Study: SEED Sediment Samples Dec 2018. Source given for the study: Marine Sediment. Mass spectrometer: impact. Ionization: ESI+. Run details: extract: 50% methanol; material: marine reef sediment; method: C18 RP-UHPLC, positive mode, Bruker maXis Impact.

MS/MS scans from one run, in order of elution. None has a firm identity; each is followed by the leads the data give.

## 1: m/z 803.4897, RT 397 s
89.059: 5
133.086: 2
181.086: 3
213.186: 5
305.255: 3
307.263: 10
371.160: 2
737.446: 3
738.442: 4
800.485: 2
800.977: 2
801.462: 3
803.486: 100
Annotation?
By mass alone: 133.086 C6H13O3+, 89.059 C4H9O2+.

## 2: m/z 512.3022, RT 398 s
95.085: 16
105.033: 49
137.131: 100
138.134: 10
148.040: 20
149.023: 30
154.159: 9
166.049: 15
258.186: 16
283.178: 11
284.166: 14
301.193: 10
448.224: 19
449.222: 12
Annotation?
By mass alone: 154.159 C10H20N+.

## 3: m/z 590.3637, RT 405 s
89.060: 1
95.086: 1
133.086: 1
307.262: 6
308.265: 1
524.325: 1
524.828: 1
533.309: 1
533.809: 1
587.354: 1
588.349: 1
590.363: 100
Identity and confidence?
By mass alone: 133.086 C6H13O3+, 95.086 C7H11+, 89.060 C4H9O2+.

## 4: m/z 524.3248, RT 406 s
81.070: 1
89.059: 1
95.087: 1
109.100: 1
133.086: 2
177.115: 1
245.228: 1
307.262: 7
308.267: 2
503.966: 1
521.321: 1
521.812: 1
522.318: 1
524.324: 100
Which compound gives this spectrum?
By mass alone: 133.086 C6H13O3+, 89.059 C4H9O2+, 81.070 C6H9+.

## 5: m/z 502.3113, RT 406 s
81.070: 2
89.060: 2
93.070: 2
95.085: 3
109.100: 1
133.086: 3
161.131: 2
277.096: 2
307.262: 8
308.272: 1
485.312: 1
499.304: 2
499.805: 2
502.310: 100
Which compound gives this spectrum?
By mass alone: 133.086 C6H13O3+, 95.085 C7H11+, 93.070 C7H9+, 81.070 C6H9+.

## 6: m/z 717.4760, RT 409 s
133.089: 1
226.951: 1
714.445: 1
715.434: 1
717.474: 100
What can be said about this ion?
Best ion formula, uncertain: C44H66N2O4P+. This scan alone may not settle the call.

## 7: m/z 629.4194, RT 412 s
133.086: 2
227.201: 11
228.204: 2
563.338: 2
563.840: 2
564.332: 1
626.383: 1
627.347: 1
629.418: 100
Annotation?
By mass alone: 133.086 C6H13O3+. Tentative formulas, best first: C41H57O5+ (40% of fragment height).

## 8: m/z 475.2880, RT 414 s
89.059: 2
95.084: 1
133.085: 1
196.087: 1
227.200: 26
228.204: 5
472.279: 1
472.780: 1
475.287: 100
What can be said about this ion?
By mass alone: 133.085 C6H13O3+, 89.059 C4H9O2+. Tentative formulas, best first: C28H43O4S+ (55% of fragment height).

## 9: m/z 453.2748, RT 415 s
89.060: 2
95.086: 1
133.086: 2
174.073: 1
196.084: 1
227.200: 42 C14H27O2+
228.203: 8
450.267: 2
450.769: 1
453.274: 100
Identity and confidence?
Tentatively Repaglinide, CCOc1cc(CC(=O)NC(CC(C)C)c2ccccc2N2CCCCC2)ccc1C(=O)O (C27H36N2O4, [M+H]+). This scan alone may not settle the call.
Candidates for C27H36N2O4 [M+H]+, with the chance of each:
Repaglinide, CCOc1cc(CC(=O)NC(CC(C)C)c2ccccc2N2CCCCC2)ccc1C(=O)O, p=56%
none of these, p=44%

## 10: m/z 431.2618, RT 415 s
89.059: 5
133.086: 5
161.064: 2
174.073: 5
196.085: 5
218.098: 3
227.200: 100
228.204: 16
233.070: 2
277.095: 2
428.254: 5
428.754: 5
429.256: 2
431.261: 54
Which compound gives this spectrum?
By mass alone: 133.086 C6H13O3+, 89.059 C4H9O2+.

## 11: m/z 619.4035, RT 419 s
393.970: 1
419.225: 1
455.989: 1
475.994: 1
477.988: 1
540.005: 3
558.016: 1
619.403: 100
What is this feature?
Best ion formula, uncertain: C30H60NaO11+.

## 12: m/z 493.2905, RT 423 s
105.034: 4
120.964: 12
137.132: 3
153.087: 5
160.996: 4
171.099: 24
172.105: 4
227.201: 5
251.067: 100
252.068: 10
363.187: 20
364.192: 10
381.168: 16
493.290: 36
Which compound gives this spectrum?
Likely formula C22H47O8P ([M+Na]+, ion C22H47NaO8P+).

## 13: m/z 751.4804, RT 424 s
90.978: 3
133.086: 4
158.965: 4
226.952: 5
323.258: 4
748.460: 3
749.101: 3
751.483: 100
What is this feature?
Best ion formula, uncertain: C36H72NaO14+. This scan alone may not settle the call.

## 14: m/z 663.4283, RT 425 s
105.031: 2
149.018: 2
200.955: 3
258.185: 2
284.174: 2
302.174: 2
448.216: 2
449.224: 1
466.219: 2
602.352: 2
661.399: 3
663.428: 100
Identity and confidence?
Best ion formula, uncertain: C32H64NaO12+. This scan alone may not settle the call.

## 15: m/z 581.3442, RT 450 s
89.059: 2
133.087: 4
200.949: 3
307.263: 9 C20H35O2+
481.256: 2
525.297: 3
537.317: 5 C31H50ClO3S+
537.977: 2
548.817: 2
581.344: 100 C33H54ClO4S+ (precursor)
Best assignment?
Best ion formula, uncertain: C33H54ClO4S+. This scan alone may not settle the call.

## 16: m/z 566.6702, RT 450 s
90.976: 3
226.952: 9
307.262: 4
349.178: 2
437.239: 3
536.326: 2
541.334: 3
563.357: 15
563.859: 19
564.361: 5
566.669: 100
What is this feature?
Reads as inorganic or metal-containing ion. This scan alone may not settle the call.

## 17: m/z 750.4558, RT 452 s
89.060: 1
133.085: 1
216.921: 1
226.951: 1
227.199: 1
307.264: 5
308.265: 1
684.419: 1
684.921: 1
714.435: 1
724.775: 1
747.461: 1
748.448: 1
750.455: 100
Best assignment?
Neutral losses: 2 H2O to 714.435.

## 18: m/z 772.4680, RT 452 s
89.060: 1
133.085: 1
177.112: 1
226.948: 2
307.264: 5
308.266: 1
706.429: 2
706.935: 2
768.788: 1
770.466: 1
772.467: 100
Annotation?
By mass alone: 133.085 C6H13O3+, 89.060 C4H9O2+.

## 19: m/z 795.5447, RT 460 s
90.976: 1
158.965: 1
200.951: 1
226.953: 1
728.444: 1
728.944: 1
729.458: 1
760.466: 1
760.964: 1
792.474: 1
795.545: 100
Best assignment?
Best ion formula, uncertain: C39H80NaO14+. Another ion of the same compound would help confirm this.

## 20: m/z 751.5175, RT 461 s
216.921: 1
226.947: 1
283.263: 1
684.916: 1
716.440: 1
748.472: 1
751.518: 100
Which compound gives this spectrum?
Best ion formula, uncertain: C37H76NaO13+. Another ion of the same compound would help confirm this.

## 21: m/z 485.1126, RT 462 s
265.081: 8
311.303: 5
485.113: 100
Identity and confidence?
Composition C23H21F3N2NaO3S+; not identified further. Another ion of the same compound would help confirm this.

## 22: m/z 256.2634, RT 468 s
83.084: 2
88.075: 11 C4H10NO+
102.090: 16 C5H12NO+
116.106: 6 C6H14NO+
130.122: 4 C7H16NO+
135.119: 2
144.140: 2
158.151: 2
256.263: 100 C16H34NO+ (precursor)
Identity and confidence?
[M+H]+ of C16H33NO; probably Palmitamide, CCCCCCCCCCCCCCCC(N)=O or a near isomer. This scan alone may not settle the call.
Candidates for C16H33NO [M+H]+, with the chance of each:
Palmitamide, CCCCCCCCCCCCCCCC(N)=O, p=37%
N-octyloctanamide, CCCCCCCCNC(=O)CCCCCCC, p=23%
N-(6-methylheptyl)octanamide, CCCCCCCC(=O)NCCCCCC(C)C, p=8%
6-methyl-N-octylheptanamide, CCCCCCCCNC(=O)CCCCC(C)C, p=6%
N-tetradecylacetamide, CCCCCCCCCCCCCCNC(C)=O, p=3%
none of these, p=23%

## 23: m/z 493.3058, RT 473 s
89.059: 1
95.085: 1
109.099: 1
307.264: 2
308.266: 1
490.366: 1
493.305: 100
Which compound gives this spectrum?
Best ion formula, uncertain: C30H41N2O4+. This scan alone may not settle the call.

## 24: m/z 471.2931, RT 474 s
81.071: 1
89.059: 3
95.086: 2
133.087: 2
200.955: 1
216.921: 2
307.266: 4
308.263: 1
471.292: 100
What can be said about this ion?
By mass alone: 95.086 C7H11+, 89.059 C4H9O2+.

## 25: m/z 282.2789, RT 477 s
69.070: 57 C5H9+
83.085: 100 C6H11+
93.069: 57 C7H9+
95.086: 69 C7H11+
97.064: 57 C6H9O+
97.101: 92 C7H13+
100.076: 55 C5H10NO+
107.085: 58 C8H11+
109.100: 51 C8H13+
111.080: 56 C7H11O+
121.100: 63
135.116: 64 C10H15+
149.133: 56 C11H17+
282.278: 53 C18H36NO+ (precursor)
What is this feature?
A weak lead: FA 18:1 amide, C18H35NO, [M+H]+.

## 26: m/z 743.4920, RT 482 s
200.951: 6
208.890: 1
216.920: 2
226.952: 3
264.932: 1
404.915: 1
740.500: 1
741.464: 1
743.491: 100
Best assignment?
Composition C38H72NaO12+; not identified further. Another ion of the same compound would help confirm this.

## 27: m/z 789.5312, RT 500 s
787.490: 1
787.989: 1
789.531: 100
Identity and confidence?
Best ion formula, uncertain: C40H78NaO13+. Another ion of the same compound would help confirm this.

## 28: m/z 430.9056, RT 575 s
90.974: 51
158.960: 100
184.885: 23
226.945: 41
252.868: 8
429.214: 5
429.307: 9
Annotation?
Reads as inorganic or metal-containing ion.

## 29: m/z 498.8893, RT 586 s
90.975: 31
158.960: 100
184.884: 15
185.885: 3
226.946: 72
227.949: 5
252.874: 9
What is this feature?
Reads as inorganic or metal-containing ion.
